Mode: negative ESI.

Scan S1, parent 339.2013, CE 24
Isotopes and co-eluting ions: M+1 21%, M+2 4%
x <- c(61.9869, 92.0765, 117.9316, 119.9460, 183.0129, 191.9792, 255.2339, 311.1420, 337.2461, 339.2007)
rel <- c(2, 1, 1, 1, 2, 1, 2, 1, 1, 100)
Best ion formula, uncertain: C19H31O3S-. Retention time: 14.4 min.

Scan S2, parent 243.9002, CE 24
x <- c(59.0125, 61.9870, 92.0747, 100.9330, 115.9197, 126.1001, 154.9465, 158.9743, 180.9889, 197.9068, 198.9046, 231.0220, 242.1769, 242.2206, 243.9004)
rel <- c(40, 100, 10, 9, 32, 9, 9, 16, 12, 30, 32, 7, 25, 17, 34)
Reads as inorganic or metal-containing ion. Retention time: 14.5 min.

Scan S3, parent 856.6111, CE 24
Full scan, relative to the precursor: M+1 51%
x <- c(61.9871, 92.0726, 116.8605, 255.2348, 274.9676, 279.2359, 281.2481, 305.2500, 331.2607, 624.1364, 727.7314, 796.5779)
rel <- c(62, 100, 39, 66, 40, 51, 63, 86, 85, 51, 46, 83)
Best ion formula, uncertain: C47H87NO10P-. Retention time: 14.5 min.

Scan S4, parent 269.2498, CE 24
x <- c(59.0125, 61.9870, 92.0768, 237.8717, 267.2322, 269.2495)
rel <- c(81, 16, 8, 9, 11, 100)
Ion formula C17H33O2-; adduct and structure open. The spectrum may be mixed. Retention time: 14.5 min.

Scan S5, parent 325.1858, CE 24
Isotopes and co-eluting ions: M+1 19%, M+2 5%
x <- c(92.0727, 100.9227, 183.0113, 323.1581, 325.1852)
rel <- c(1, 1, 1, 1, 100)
Best ion formula, uncertain: C18H29O3S-. A better scan would help confirm this. Retention time: 14.5 min.

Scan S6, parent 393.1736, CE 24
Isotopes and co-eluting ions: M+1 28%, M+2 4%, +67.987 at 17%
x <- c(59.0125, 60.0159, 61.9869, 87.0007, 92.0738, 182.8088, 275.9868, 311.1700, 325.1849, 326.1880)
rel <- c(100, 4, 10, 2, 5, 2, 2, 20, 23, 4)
Best ion formula, uncertain: C19H30NaO5S-. This ion alone may not settle the call. Retention time: 14.5 min.

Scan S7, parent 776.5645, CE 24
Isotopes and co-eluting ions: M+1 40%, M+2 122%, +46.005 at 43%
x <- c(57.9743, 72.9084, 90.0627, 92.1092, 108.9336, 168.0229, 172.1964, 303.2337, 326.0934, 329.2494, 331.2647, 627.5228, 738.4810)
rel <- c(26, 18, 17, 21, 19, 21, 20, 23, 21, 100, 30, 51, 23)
ann <- c(NA, NA, NA, NA, NA, NA, NA, "C20H31O2-", "C15H19O6P-•", "C22H33O2-", "C22H35O2-", NA, NA)
Ion C45H79NO7P-, likely [M-H]- of C45H80NO7P; structure open. Class: Glycerophospholipids. A better scan would help confirm this. Retention time: 14.5 min.

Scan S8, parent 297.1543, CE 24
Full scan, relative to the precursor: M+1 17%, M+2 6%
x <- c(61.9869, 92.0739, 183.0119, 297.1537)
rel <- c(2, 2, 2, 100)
Ion formula C16H25O3S-; adduct and structure open. Retention time: 14.5 min.

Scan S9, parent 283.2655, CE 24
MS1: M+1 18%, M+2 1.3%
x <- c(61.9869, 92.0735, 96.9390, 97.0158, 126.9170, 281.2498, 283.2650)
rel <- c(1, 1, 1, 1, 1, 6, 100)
Ion formula C18H35O2-; adduct and structure open. A better scan would help confirm this. Retention time: 14.6 min.

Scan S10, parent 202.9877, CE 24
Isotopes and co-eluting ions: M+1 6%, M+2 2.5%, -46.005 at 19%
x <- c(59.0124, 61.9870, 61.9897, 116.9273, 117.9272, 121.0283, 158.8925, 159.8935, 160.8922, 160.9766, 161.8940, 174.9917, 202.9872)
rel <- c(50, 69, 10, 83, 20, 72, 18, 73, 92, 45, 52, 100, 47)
Reads as inorganic or metal-containing ion. A better scan would help confirm this. Retention time: 14.6 min.

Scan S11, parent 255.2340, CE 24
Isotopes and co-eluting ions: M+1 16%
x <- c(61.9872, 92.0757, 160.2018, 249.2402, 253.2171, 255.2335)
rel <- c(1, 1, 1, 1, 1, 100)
Best ion formula, uncertain: C16H31O2-. Possibly formed in the source. Retention time: 14.6 min.

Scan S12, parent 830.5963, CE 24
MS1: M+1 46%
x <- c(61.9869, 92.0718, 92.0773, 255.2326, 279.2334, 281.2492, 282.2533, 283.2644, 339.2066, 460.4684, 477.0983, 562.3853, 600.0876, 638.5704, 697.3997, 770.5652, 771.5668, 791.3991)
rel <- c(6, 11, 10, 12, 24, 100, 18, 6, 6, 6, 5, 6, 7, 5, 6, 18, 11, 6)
ann <- c(NA, "C3H10NO2-", NA, "C16H31O2-", "C18H31O2-", "C18H33O2-", NA, "C18H35O2-", NA, NA, NA, NA, NA, NA, NA, NA, NA, NA)
Likely the lipid PC 36:2 (C44H84NO8P, [M+HCOO]-). A better scan would help confirm this. Retention time: 14.6 min.

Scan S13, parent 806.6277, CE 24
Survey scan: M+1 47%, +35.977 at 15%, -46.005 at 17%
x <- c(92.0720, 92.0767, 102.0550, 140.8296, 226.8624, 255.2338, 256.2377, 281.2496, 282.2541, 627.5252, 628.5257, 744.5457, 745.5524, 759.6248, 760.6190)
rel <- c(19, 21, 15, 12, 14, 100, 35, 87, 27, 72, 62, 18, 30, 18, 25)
Mass differences fit CH2O2 to 760.6190. Retention time: 14.7 min.

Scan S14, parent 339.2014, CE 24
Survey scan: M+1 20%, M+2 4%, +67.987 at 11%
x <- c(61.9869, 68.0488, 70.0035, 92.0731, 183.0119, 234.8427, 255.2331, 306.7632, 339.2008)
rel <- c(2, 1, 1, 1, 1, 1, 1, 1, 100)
Best ion formula, uncertain: C19H31O3S-. Retention time: 14.7 min.

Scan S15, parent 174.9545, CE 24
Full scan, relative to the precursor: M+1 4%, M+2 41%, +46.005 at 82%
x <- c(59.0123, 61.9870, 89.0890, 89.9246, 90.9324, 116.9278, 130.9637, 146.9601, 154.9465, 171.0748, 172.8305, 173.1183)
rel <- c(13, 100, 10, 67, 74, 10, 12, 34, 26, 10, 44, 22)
Reads as inorganic or metal-containing ion. Retention time: 14.7 min.

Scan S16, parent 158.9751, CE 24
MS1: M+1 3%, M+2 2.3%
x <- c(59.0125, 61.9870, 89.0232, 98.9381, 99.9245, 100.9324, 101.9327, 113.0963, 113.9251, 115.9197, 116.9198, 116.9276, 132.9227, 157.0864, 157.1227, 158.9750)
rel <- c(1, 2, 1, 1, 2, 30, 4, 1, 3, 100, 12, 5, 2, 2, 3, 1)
Reads as inorganic or metal-containing ion. Retention time: 14.7 min.

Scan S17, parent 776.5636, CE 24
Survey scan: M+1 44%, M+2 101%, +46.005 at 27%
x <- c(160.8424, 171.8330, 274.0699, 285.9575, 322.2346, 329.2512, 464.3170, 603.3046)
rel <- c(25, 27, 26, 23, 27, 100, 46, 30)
Best ion formula, uncertain: C45H79NO7P-. Retention time: 14.7 min.

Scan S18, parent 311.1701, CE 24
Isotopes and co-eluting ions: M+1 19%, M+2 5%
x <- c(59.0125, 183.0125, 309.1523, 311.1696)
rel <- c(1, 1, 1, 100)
Ion C17H27O3S-, likely [M-H]- of C17H28O3S; structure open. Retention time: 14.7 min.

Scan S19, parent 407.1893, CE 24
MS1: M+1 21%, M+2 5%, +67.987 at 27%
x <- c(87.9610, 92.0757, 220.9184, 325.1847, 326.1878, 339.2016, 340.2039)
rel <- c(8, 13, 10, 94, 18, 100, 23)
Best ion formula, uncertain: C20H32NaO5S-. This ion alone may not settle the call. Retention time: 14.7 min.

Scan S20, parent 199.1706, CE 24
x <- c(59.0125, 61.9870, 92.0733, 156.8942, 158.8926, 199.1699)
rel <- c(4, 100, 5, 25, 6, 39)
Reads as inorganic or metal-containing ion. The spectrum may be mixed. Retention time: 14.8 min.

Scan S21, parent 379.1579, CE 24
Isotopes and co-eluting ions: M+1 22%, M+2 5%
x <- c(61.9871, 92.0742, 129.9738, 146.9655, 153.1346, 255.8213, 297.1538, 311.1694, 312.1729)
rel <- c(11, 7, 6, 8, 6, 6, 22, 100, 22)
ann <- c(NA, NA, NA, NA, NA, NA, "C16H25O3S-", "C17H27O3S-", NA)
Best ion formula, uncertain: C18H28NaO5S-. This ion alone may not settle the call. Retention time: 14.8 min.

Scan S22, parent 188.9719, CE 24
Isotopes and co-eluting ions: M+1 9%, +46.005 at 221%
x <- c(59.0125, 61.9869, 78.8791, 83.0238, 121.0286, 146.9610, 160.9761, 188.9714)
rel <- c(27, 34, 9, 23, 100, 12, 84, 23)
Mass differences fit CO to 160.9761, C2H2O to 146.9610. Retention time: 14.8 min.

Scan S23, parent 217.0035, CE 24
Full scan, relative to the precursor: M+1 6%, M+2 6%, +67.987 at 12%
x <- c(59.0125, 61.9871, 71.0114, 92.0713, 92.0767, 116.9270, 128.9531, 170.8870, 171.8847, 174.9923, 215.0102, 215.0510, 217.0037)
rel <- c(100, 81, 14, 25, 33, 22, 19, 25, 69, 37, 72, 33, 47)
Mass differences fit C2H2O to 174.9923. Retention time: 14.8 min.

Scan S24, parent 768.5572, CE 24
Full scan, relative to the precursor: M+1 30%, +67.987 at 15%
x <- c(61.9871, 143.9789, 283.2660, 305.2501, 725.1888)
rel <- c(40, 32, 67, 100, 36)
Best ion formula, uncertain: C43H79NO8P-. Retention time: 14.8 min.

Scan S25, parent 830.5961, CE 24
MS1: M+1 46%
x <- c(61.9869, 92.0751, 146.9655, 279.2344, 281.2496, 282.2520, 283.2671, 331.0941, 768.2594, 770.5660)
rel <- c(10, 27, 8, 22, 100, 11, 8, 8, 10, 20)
ann <- c(NA, NA, NA, NA, "C18H33O2-", NA, NA, NA, NA, NA)
Best ion formula, uncertain: C45H85NO10P-. A better scan would help confirm this. Retention time: 14.8 min.

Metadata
Sample origin: Homo sapiens
Mass spectrometer: Thermo Q Exactive Orbitrap
Preparation in this study: Cells extracted with cold methanol (2e6 cells/mL), 30 min at -20C, clarified by centrifugation. Reversed-phase UPLC HSS T3, Q Exactive Orbitrap, top10 DDA, positive and negative modes; LipidSearch.
Material: cultured cells
Strain: mobilized peripheral blood CD34+ cells
Run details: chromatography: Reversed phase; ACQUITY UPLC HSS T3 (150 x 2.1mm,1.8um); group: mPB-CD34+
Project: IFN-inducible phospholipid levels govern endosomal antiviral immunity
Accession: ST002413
